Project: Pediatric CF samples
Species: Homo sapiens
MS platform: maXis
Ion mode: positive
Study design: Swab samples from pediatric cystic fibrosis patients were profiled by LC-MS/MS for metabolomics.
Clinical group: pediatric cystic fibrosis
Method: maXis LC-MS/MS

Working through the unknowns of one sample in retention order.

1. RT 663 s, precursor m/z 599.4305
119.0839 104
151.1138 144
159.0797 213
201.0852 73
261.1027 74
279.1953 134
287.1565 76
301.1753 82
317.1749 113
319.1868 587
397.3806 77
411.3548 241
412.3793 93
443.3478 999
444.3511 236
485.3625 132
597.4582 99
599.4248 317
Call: Best ion formula, uncertain: C37H59O6+. A better scan would help confirm this.

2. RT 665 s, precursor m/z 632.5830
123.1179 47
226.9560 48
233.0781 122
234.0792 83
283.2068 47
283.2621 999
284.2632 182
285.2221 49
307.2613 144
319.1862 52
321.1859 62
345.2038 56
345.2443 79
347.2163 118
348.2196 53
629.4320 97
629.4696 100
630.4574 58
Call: [M+NH4]+ of C37H74O6; a weak lead is CCCCCCCCCCCCCCCC(=O)OCCOCCOCCOCCOCCCCCCCCCCCCC or something close to it. Class: Fatty Acyls. A better scan would help confirm this.
Candidates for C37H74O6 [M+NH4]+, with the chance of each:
  CCCCCCCCCCCCCCCC(=O)OCCOCCOCCOCCOCCCCCCCCCCCCC, p=0.32
  other, p=0.68
Peak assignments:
  283.2621: C18H35O2+
  307.2613: C20H35O2+

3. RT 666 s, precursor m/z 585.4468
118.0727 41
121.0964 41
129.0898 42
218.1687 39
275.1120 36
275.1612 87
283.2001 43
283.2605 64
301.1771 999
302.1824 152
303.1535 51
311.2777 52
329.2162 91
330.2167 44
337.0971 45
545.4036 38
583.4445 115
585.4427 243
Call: Best ion formula, uncertain: C37H61O5+. A better scan would help confirm this.

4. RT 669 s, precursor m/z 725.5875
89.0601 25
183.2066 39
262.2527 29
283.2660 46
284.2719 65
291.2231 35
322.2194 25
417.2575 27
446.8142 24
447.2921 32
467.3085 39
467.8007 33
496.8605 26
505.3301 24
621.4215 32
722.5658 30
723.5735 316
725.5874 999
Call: Best ion formula, uncertain: C41H82NaO8+. Another ion of the same compound would help confirm this.

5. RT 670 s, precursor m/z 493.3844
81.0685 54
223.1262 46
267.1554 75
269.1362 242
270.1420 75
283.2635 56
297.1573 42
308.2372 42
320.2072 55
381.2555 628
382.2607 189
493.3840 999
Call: Ion formula C28H54NaO5+; adduct and structure open. A better scan would help confirm this.

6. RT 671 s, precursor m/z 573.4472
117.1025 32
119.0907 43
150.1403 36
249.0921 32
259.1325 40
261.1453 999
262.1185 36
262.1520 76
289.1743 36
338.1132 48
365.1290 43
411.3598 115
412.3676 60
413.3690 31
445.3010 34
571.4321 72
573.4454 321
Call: Ion formula C36H61O5+; adduct and structure open. A better scan would help confirm this. Much of the strong signal is not assigned to this ion.

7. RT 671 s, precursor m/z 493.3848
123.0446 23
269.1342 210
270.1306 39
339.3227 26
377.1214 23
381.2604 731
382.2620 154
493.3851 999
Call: Ion C28H54NaO5+, likely [M+Na]+ of C28H54O5; structure open. A better scan would help confirm this.
Peak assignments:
  269.1342: C12H22NaO5+
  381.2604: C20H38NaO5+ loss of C8H16
  493.3851: C28H54NaO5+ (precursor)

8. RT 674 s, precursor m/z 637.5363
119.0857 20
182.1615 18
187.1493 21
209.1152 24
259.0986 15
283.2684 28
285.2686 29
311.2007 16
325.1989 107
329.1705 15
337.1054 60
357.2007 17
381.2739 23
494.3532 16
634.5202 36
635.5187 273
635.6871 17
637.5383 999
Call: Best ion formula, uncertain: C39H73O6+. A better scan would help confirm this.

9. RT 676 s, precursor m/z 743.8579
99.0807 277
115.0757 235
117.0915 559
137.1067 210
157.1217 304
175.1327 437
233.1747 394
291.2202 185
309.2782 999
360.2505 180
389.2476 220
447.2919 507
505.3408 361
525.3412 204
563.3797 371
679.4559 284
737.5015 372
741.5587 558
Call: Low-mass fragments fit 137.1067 C8H13N2+, 115.0757 C6H11O2+, 99.0807 C6H11O+.

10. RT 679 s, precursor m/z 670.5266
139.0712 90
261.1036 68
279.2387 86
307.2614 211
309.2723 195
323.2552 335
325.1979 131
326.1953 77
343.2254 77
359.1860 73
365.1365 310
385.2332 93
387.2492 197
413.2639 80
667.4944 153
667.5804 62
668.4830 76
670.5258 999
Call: No annotation.

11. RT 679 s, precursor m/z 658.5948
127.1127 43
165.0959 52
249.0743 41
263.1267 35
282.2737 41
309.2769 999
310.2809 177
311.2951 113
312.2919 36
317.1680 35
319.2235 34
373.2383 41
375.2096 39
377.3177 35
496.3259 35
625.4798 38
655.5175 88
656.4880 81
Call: Formula candidates: C39H80NO6+ 0.34.

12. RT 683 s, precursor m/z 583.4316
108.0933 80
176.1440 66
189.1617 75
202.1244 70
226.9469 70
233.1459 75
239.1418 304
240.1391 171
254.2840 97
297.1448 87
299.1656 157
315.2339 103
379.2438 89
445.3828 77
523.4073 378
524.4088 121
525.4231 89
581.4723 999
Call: Best ion formula, uncertain: C35H60NaO5+. Another ion of the same compound would help confirm this.

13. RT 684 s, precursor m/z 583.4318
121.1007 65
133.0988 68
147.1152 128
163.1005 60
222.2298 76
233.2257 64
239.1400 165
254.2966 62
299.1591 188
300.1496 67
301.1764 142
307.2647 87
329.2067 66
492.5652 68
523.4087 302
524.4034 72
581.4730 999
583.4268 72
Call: Best ion formula, uncertain: C35H60NaO5+. Another ion of the same compound would help confirm this.

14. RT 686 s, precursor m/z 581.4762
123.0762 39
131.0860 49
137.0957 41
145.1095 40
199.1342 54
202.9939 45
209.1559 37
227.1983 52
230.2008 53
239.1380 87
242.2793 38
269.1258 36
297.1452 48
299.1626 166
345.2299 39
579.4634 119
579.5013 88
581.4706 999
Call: Best ion formula, uncertain: C33H66NaO6+. Another ion of the same compound would help confirm this.

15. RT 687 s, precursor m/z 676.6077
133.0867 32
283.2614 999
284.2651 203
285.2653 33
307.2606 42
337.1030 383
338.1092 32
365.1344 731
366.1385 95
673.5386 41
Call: Likely CCCCCCCCCCCCCCCC(=O)OCCOCCOCCOCCOCCOCCCCCCCCCCCCC or a close isomer (C39H78O7, [M+NH4]+).

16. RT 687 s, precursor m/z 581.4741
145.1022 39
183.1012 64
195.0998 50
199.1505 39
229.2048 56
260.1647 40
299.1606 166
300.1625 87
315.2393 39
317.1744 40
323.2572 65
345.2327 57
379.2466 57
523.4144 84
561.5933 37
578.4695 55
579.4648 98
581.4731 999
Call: Ion formula C33H66NaO6+; adduct and structure open. Another ion of the same compound would help confirm this.

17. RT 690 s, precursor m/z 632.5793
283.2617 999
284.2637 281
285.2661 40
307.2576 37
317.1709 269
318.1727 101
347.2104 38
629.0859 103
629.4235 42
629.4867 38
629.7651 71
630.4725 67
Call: Best ion formula, uncertain: C37H78NO6+.
Candidates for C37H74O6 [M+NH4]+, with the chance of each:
  CCCCCCCCCCCCCCCC(=O)OCCOCCOCCOCCOCCCCCCCCCCCCC, p=0.49
  other, p=0.51
Peak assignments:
  283.2617: C18H35O2+

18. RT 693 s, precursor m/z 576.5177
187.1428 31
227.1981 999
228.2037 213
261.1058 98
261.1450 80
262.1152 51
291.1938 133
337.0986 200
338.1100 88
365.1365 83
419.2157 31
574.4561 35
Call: Ion formula C33H70NO6+; adduct and structure open. A better scan would help confirm this. Much of the strong signal is not assigned to this ion.

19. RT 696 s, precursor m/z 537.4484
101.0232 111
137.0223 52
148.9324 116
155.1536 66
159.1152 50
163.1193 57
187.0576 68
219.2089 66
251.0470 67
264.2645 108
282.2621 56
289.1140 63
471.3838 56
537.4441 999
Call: Best ion formula, uncertain: C31H62NaO5+. Another ion of the same compound would help confirm this.

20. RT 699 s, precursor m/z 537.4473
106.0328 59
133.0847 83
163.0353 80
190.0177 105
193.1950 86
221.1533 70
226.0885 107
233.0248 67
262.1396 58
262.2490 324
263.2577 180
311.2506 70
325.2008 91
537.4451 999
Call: Ion formula C31H62NaO5+; adduct and structure open. Another ion of the same compound would help confirm this.

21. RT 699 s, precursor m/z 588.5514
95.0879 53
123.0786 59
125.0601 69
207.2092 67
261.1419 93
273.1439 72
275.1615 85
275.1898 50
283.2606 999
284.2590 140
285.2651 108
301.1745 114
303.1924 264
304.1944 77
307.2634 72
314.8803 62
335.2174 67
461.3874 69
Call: Best ion formula, uncertain: C35H74NO5+. A better scan would help confirm this.

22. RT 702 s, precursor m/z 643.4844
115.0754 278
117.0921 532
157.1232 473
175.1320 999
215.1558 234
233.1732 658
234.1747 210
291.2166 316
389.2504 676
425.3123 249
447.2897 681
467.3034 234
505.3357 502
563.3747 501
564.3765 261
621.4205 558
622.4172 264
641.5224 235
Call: Low-mass fragments fit 115.0754 C6H11O2+.

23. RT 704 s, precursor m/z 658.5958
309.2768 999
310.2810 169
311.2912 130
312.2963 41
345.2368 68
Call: Best ion formula, uncertain: C39H80NO6+.
Candidates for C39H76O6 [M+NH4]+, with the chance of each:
  CCCCCCCCC=CCCCCCCCC(=O)OCCOCCOCCOCCOCCCCCCCCCCCCC (in silico), p=0.15
  other, p=0.85
Peak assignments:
  309.2768: C20H37O2+

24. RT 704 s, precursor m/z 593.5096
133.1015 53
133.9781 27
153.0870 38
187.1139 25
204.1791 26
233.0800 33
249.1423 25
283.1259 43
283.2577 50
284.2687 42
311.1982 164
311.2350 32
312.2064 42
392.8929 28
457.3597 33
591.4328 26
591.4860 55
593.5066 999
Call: Best ion formula, uncertain: C35H70NaO5+. Another ion of the same compound would help confirm this.

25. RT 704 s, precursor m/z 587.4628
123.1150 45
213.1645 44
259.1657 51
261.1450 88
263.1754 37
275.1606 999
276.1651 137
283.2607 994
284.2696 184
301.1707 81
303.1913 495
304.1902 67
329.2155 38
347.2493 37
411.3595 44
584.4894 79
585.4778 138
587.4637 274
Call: Ion formula C37H63O5+; adduct and structure open. A better scan would help confirm this. Much of the strong signal is not assigned to this ion.
